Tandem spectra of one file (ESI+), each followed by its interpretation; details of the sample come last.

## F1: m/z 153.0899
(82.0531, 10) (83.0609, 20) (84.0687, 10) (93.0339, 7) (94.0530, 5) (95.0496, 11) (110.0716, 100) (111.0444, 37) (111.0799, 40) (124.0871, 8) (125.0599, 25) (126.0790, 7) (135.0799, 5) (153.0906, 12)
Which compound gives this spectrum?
Precursor loses C2H4 to 125.0599, C2H2O to 111.0799, C3H6 to 111.0444. Low-mass fragments fit 125.0599 C7H9O2+, 124.0871 C6H10N3+, 111.0444 C6H7O2+, 110.0716 C5H8N3+, 95.0496 C6H7O+, 93.0339 C6H5O+, 83.0609 C4H7N2+. It comes off at 0.1 min.

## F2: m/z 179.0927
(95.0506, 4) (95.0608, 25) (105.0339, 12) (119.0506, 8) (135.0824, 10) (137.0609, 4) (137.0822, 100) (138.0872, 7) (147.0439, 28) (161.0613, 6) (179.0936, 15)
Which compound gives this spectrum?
Best ion formula, uncertain: C8H11N4O+. This scan alone may not settle the call. It comes off at 0.2 min.
Peaks:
- 179.0936 C8H11N4O+ precursor
- 137.0822 C6H9N4+ (loss of C2H2O)
- 95.0608 C5H7N2+ (loss of C3H4N2O)

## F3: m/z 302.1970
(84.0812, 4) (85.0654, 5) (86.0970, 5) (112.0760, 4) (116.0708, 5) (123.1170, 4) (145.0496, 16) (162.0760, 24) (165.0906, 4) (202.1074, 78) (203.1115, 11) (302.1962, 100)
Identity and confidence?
[M+H]+ of C15H27NO5, probably CC1(C)CC(O)CC(C)(C)N1CCOC(=O)CCC(=O)O. It comes off at 0.6 min.
Peaks:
- 302.1962 C15H28NO5+ precursor
- 202.1074 C9H16NO4+
- 165.0906 C10H13O2+
- 162.0760 C6H12NO4+
- 145.0496 C6H9O4+ (piece *CCOC(=O)CCC(=O)O)
- 123.1170 C9H15+
- 116.0708 C5H10NO2+
- 112.0760 C6H10NO+
- 86.0970 C5H12N+
- 85.0654 C5H9O+
- 84.0812 C5H10N+ tetrahydropyridinium (piperidine type)
Chance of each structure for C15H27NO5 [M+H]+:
- CC1(C)CC(O)CC(C)(C)N1CCOC(=O)CCC(=O)O, p=70%
- none of these, p=30%

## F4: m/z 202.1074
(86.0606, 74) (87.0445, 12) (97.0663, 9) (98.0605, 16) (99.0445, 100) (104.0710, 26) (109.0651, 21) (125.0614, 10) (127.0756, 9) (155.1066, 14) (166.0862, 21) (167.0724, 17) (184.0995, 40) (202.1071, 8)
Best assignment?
Tentatively 4-(4-oxopentanoylamino)butanoic acid, CC(=O)CCC(=O)NCCCC(=O)O (C9H15NO4, [M+H]+). It comes off at 0.8 min.
Peaks:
- 202.1071 C9H16NO4+ precursor
- 166.0862 C9H12NO2+ (loss of 2 H2O)
- 127.0756 C7H11O2+ (loss of C2H5NO2)
- 109.0651 C7H9O+ (loss of C2H7NO3)
- 104.0710 C4H10NO2+ (loss of C5H6O2)
- 99.0445 C5H7O2+
- 98.0605 C5H8NO+
- 87.0445 C4H7O2+
- 86.0606 C4H8NO+
Chance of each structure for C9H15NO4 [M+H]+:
- 4-(4-oxopentanoylamino)butanoic acid, CC(=O)CCC(=O)NCCCC(=O)O, p=62%
- none of these, p=38%

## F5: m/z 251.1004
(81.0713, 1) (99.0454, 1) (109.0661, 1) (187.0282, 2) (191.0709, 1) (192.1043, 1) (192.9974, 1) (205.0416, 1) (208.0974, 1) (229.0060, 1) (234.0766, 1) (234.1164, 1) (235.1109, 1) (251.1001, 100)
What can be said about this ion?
Best ion formula, uncertain: C10H16N2NaO4+. This scan alone may not settle the call. It comes off at 0.9 min.

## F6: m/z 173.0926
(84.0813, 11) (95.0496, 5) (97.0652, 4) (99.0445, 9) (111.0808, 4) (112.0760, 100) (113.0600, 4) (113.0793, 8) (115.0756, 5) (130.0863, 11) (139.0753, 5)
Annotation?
C7H13N2O3+; most likely C7H12N2O3 as [M+H]+. No structure assigned. It comes off at 0.6 min.
Peaks:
- 130.0863 C6H12NO2+ (loss of HNCO)
- 115.0756 C6H11O2+ (loss of CH2N2O)
- 113.0600 C6H9O2+ (loss of CH4N2O)
- 112.0760 C6H10NO+ (loss of CH3NO2)
- 99.0445 C5H7O2+ (loss of C2H6N2O)
- 97.0652 C6H9O+ (loss of CH4N2O2)
- 95.0496 C6H7O+ (loss of CH6N2O2)
- 84.0813 C5H10N+ (loss of C2H3NO3)

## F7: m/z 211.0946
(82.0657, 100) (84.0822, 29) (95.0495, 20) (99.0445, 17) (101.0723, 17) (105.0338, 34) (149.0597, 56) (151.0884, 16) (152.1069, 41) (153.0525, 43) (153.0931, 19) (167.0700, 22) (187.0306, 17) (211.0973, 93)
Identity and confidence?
Low-mass fragments fit 99.0445 C5H7O2+, 82.0657 C5H8N+. It comes off at 0.7 min.

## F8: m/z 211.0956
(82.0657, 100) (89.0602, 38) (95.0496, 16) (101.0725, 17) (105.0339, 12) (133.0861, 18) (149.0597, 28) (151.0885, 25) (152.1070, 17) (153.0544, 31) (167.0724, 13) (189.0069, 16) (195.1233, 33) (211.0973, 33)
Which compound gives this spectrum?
Best ion formula, uncertain: C11H15O4+. This scan alone may not settle the call. Much of the strong signal is not assigned to this ion. It comes off at 0.6 min.

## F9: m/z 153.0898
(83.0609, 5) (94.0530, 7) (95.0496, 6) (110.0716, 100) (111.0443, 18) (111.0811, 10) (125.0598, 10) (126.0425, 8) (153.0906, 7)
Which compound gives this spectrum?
C9H13O2+; most likely C9H12O2 as [M+H]+. No structure assigned. It comes off at 0.2 min.

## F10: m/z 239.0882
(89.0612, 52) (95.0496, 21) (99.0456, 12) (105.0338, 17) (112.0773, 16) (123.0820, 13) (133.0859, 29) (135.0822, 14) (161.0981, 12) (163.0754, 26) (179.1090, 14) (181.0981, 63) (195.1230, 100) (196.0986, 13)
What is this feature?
Low-mass fragments fit 133.0859 C6H13O3+, 95.0496 C6H7O+. It comes off at 0.8 min.

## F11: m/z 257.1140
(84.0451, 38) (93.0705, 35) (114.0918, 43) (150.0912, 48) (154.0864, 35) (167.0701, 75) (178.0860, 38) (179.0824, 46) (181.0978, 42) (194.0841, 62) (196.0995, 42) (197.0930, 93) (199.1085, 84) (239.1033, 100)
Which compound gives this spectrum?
Precursor loses H2O to 239.1033, C2H4O2 to 197.0930. Formula candidates: C11H17N2O5+ (score 0.67, explains 81%). Top candidate: [M+H]+ of C11H16N2O5. If C11H17N2O5+: peaks explained: 239.1033 C11H15N2O4+, 199.1085 C9H15N2O3+, 197.0930 C9H13N2O3+, 181.0978 C9H13N2O2+, 179.0824 C9H11N2O2+, 178.0860 C10H12NO2+, 167.0701 C9H11O3+, 154.0864 C8H12NO2+, 150.0912 C9H12NO+, 114.0918 C6H12NO+, 93.0705 C7H9+, 84.0451 C4H6NO+. It comes off at 0.7 min.

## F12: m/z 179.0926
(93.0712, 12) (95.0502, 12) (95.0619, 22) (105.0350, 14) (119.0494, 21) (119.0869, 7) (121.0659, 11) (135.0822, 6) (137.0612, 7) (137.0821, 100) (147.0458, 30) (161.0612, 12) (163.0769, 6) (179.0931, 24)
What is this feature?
The ion is C8H11N4O+. This ion alone may not settle the call. It comes off at 0.5 min.

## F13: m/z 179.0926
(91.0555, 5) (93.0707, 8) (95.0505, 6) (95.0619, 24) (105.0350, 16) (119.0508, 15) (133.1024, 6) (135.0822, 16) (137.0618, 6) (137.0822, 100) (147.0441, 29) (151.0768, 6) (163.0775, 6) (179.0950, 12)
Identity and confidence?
The ion is C8H11N4O+. This ion alone may not settle the call. It comes off at 0.4 min.

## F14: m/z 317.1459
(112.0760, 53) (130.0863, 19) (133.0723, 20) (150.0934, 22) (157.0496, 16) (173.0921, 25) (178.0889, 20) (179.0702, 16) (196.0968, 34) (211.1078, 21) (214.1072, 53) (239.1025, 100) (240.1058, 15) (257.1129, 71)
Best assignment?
Low-mass fragments fit 173.0921 C7H13N2O3+, 157.0496 C7H9O4+, 130.0863 C6H12NO2+, 112.0760 C6H10NO+. It comes off at 0.7 min.

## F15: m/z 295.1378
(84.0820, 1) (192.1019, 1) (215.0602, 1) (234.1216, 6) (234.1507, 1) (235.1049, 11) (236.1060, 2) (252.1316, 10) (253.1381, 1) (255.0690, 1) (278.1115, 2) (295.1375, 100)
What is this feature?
Precursor loses NH3 to 278.1115, HNCO to 252.1316. Formula candidates: C11H20N4NaO4+ (score 0.12, explains 58%). It comes off at 0.9 min.

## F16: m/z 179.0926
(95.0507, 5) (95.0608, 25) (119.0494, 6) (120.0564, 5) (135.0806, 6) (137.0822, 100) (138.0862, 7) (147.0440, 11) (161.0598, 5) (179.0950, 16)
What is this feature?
Best ion formula, uncertain: C8H11N4O+. This scan alone may not settle the call. It comes off at 0.1 min.
Peaks:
- 179.0950 C8H11N4O+ precursor
- 137.0822 C6H9N4+ (loss of C2H2O)
- 120.0564 C6H6N3+ (loss of C2H5NO)
- 95.0608 C5H7N2+ (loss of C3H4N2O)

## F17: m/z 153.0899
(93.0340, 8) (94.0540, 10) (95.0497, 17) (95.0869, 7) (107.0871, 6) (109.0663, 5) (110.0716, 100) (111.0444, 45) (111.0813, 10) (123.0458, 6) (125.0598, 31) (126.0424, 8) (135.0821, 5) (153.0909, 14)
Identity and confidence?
Best ion formula, uncertain: C9H13O2+. It comes off at 0.5 min.

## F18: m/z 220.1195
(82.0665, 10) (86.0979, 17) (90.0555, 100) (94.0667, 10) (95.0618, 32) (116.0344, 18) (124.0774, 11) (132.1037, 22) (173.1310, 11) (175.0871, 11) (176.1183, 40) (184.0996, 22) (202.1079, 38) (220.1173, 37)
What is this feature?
Precursor loses 2 H2O to 184.0996. Low-mass fragments fit 116.0344 C4H6NO3+, 90.0555 C3H8NO2+. It comes off at 0.7 min.

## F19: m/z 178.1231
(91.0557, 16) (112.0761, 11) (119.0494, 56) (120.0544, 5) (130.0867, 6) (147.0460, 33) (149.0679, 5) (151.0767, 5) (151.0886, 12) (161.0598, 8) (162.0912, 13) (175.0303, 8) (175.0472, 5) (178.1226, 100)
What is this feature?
The ion is C11H16NO+. This scan alone may not settle the call. It comes off at 0.5 min.

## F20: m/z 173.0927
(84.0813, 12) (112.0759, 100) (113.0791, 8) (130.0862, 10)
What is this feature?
C7H13N2O3+; most likely C7H12N2O3 as [M+H]+. No structure assigned. It comes off at 0.5 min.
Peaks:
- 130.0862 C6H12NO2+ (loss of HNCO)
- 112.0759 C6H10NO+ (loss of CH3NO2)
- 84.0813 C5H10N+ (loss of C2H3NO3)

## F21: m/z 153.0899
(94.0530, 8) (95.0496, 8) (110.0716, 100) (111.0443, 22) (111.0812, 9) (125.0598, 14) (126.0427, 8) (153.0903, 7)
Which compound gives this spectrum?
C9H13O2+; most likely C9H12O2 as [M+H]+. No structure assigned. It comes off at 0.3 min.

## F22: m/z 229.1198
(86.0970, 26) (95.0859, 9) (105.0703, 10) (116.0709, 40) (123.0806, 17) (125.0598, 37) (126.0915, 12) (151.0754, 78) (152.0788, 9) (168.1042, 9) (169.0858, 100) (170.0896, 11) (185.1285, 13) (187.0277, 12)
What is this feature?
Low-mass fragments fit 126.0915 C7H12NO+, 125.0598 C7H9O2+, 116.0709 C5H10NO2+, 105.0703 C8H9+, 95.0859 C7H11+, 86.0970 C5H12N+. It comes off at 0.8 min.

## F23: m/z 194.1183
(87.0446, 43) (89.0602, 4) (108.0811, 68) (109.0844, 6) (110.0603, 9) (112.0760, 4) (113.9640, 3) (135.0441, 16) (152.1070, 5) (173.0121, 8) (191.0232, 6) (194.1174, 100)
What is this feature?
Best ion formula, uncertain: C11H16NO2+. The call may need more than this one scan. It comes off at 0.5 min.
Peaks:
- 194.1174 C11H16NO2+ precursor
- 152.1070 C9H14NO+ (loss of C2H2O)
- 135.0441 C8H7O2+ (loss of C3H9N)
- 112.0760 C6H10NO+ (loss of C5H6O)
- 110.0603 C6H8NO+ (loss of C5H8O)
- 108.0811 C7H10N+ (loss of C4H6O2)
- 87.0446 C4H7O2+

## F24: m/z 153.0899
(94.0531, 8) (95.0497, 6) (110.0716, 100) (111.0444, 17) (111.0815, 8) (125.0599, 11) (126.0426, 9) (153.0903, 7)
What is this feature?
C9H13O2+; most likely C9H12O2 as [M+H]+. No structure assigned. It comes off at 0.4 min.

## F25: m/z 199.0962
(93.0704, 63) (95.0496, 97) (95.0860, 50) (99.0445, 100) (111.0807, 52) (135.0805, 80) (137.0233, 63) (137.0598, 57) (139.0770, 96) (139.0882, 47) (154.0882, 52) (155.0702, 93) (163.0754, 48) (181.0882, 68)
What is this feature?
Precursor loses 2 H2O to 163.0754, CH2O2 + H2O to 135.0805. Low-mass fragments fit 155.0702 C8H11O3+, 135.0805 C9H11O+, 111.0807 C7H11O+, 99.0445 C5H7O2+, 95.0860 C7H11+, 95.0496 C6H7O+, 93.0704 C7H9+. It comes off at 0.7 min.

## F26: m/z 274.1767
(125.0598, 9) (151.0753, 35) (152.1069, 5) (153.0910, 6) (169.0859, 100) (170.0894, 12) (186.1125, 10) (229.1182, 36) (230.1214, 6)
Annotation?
Precursor loses C2H7N to 229.1182. Low-mass fragments fit 152.1069 C9H14NO+, 125.0598 C7H9O2+. It comes off at 0.9 min.

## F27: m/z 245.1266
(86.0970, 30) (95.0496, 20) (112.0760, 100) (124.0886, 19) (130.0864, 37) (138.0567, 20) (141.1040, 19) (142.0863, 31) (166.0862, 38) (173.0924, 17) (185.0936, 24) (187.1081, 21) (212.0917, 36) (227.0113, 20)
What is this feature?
Low-mass fragments fit 173.0924 C7H13N2O3+, 142.0863 C7H12NO2+, 130.0864 C6H12NO2+, 112.0760 C6H10NO+, 95.0496 C6H7O+, 86.0970 C5H12N+. It comes off at 0.7 min.

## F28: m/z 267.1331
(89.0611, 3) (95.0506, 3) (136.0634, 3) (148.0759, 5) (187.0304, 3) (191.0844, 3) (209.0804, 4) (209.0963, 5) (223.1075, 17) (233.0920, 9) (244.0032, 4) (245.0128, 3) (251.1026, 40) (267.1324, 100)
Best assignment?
Formula candidates: C13H19N2O4+ (score 0.17, explains 48%). It comes off at 0.8 min.

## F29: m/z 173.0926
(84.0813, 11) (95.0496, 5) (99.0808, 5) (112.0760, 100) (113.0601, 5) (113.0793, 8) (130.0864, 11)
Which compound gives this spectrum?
C7H13N2O3+; most likely C7H12N2O3 as [M+H]+. No structure assigned. It comes off at 0.7 min.
Peaks:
- 130.0864 C6H12NO2+ (loss of HNCO)
- 113.0601 C6H9O2+ (loss of CH4N2O)
- 112.0760 C6H10NO+ (loss of CH3NO2)
- 99.0808 C6H11O+ (loss of CH2N2O2)
- 95.0496 C6H7O+ (loss of CH6N2O2)
- 84.0813 C5H10N+ (loss of C2H3NO3)

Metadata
Species named by the depositors: Bike
Instrument: Q Exactive
Study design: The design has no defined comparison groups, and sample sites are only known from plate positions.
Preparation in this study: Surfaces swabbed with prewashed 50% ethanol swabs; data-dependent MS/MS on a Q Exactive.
Setting: bike and helmet surfaces
Material: swab of bike, helmet or lock surface
Extract: 50% ethanol swab
Data set: Wide MS Course Human Habitat Group 1
Accession: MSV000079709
